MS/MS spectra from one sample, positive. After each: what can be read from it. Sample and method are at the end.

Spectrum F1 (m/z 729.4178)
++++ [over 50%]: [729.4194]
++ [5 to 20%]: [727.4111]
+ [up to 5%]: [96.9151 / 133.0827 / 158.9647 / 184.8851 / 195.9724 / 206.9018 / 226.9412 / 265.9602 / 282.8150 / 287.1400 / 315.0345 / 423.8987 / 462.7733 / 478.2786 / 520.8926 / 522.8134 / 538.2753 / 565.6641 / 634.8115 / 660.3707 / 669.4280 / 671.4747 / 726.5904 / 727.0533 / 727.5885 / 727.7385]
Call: Best ion formula, uncertain: C39H62NaO11+. This scan alone may not settle the call. Observed at 14.5 min.

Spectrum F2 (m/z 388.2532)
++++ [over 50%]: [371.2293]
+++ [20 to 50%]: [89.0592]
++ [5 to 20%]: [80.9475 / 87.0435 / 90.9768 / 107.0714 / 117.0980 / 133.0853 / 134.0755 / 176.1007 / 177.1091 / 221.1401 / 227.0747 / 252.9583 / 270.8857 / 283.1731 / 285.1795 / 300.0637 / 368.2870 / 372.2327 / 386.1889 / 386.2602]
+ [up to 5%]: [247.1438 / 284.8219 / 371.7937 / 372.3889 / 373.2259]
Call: Best ion formula, uncertain: C16H38NO9+. This scan alone may not settle the call. Observed at 14.5 min.

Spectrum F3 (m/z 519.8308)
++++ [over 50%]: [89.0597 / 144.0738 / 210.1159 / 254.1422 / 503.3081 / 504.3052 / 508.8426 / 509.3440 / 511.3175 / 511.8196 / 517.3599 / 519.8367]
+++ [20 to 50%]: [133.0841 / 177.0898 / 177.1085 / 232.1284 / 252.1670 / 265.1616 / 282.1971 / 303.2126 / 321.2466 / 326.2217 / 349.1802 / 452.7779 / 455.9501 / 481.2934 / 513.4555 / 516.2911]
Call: Low-mass fragments fit 89.0597 C4H9O2+. Possible markers: 89.0597 (polyethylene glycol unit). Observed at 14.5 min.

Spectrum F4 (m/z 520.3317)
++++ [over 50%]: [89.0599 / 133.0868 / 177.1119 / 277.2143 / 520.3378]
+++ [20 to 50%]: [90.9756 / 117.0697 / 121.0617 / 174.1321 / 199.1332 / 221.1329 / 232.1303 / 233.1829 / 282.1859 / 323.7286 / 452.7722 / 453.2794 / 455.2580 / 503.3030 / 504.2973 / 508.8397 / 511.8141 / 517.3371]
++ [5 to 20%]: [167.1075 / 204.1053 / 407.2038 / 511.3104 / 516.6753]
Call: Precursor loses NH3 to 503.3030. Low-mass fragments fit 117.0697 C9H9+, 89.0599 C4H9O2+. Possible markers: 89.0599 (polyethylene glycol unit). Observed at 14.5 min.

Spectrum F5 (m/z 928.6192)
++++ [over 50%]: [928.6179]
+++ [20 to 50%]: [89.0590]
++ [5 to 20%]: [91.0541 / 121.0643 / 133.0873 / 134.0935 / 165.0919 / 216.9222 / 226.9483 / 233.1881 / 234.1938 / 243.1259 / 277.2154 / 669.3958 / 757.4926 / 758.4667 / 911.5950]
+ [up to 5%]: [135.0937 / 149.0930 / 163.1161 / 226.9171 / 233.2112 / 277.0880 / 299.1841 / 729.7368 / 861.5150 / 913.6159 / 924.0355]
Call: Precursor loses NH3 to 911.5950. Low-mass fragments fit 91.0541 C7H7+, 89.0590 C4H9O2+. Possible markers: 91.0541 (benzyl or tropylium), 89.0590 (polyethylene glycol unit). Observed at 14.5 min.

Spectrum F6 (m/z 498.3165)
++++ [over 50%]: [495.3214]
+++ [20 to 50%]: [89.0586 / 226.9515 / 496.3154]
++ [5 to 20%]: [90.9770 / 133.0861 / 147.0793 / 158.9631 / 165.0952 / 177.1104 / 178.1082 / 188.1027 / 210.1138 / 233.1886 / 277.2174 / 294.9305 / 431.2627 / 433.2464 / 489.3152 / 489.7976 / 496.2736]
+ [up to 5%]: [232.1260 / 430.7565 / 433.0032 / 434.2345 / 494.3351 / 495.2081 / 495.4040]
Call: Low-mass fragments fit 133.0861 C6H13O3+, 89.0586 C4H9O2+. Possible markers: 133.0861 (polyethylene glycol unit), 89.0586 (polyethylene glycol unit). Observed at 14.6 min.

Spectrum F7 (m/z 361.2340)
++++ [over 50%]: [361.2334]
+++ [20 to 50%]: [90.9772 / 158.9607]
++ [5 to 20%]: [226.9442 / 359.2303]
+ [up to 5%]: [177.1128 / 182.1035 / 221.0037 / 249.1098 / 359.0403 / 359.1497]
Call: Best ion formula, uncertain: C20H34NaO4+. This scan alone may not settle the call. Observed at 14.6 min.

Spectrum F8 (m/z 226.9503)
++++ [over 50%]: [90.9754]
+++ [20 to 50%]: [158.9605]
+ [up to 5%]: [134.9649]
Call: Likely salt cluster ion: C3HO4F3Na3+. This scan alone may not settle the call. Confidence 0.94. Observed at 14.6 min.

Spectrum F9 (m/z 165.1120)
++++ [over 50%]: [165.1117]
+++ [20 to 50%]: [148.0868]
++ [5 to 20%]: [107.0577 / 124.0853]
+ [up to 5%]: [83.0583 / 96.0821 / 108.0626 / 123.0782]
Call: The ion is C8H13N4+. This scan alone may not settle the call. Confidence 0.98. Observed at 14.6 min.

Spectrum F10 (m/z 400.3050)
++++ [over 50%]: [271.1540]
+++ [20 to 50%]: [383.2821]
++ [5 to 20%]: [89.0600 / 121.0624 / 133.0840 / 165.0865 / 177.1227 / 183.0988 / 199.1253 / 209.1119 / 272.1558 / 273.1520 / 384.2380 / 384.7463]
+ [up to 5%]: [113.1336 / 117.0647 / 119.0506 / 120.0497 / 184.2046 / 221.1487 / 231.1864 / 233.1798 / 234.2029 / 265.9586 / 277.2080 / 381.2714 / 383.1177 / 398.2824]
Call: The ion is C22H42NO5+. This scan alone may not settle the call. Confidence 0.93. Observed at 14.6 min.

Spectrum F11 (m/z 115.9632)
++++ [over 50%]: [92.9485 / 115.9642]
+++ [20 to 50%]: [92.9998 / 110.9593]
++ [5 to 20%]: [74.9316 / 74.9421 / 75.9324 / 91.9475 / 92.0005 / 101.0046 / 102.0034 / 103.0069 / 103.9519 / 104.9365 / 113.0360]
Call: Reads as inorganic or metal-containing ion. This scan alone may not settle the call. Confidence 0.76. Observed at 14.7 min.

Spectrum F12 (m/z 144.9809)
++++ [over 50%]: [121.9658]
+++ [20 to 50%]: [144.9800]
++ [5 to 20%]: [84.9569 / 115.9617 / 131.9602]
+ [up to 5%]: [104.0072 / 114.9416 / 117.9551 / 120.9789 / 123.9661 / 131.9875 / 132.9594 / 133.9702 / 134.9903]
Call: Reads as inorganic or metal-containing ion. Confidence 0.80. Observed at 14.7 min.

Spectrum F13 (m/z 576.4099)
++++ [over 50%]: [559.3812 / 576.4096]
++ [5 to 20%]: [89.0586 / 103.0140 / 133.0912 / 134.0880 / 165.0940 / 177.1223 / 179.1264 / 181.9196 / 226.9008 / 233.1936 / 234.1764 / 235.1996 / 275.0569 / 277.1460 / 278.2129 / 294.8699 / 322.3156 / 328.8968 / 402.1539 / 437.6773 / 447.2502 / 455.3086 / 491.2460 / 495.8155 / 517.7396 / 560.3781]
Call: Precursor loses NH3 to 559.3812. Best ion formula, uncertain: C30H58NO9+. This scan alone may not settle the call. Observed at 14.7 min.

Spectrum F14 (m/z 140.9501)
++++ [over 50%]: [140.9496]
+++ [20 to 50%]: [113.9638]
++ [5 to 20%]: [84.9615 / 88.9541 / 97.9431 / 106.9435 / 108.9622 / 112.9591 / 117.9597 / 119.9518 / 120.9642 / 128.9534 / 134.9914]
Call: Reads as inorganic or metal-containing ion. Confidence 0.65. Observed at 14.8 min.

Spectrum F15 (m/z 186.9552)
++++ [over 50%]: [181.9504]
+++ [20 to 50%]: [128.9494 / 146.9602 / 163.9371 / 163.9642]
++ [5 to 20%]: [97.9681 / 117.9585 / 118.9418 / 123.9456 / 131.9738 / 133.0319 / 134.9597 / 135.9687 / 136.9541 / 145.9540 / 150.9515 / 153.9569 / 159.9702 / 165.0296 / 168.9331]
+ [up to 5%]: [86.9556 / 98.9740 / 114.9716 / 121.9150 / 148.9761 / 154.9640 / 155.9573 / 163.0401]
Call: Reads as inorganic or metal-containing ion. Confidence 0.65. Observed at 14.8 min.

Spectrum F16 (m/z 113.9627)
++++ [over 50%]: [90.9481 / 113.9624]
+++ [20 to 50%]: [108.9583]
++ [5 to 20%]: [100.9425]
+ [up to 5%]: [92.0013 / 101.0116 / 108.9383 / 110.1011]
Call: Reads as inorganic or metal-containing ion. Confidence 0.80. Observed at 14.8 min.

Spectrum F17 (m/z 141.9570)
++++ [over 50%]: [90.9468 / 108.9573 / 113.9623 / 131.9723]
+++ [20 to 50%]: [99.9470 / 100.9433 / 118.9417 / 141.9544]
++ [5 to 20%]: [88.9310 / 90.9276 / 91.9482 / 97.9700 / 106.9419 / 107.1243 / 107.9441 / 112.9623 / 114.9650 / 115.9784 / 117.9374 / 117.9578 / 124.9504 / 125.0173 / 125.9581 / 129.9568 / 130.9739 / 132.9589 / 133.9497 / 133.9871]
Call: Reads as inorganic or metal-containing ion. Confidence 0.80. Observed at 14.9 min.

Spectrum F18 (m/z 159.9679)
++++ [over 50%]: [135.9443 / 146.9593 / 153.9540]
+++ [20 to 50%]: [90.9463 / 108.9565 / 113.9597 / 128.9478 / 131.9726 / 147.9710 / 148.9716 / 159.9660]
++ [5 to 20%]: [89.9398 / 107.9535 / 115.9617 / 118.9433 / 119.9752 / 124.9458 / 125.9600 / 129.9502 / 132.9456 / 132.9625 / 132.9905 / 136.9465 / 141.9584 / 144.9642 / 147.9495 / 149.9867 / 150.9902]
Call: Reads as inorganic or metal-containing ion. Confidence 0.80. Observed at 14.9 min.

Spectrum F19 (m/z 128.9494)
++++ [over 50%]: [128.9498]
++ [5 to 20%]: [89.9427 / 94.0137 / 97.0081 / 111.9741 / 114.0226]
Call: Best ion formula, uncertain: C2H3Cl2O2+. This scan alone may not settle the call. Observed at 14.9 min.

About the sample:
Species: Citrus sinensis
MS platform: maXis 4G
Study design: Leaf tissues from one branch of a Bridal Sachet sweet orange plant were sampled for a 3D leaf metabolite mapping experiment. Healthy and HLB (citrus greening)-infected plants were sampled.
Extract: ethanol (100%)
Material: leaf
Project: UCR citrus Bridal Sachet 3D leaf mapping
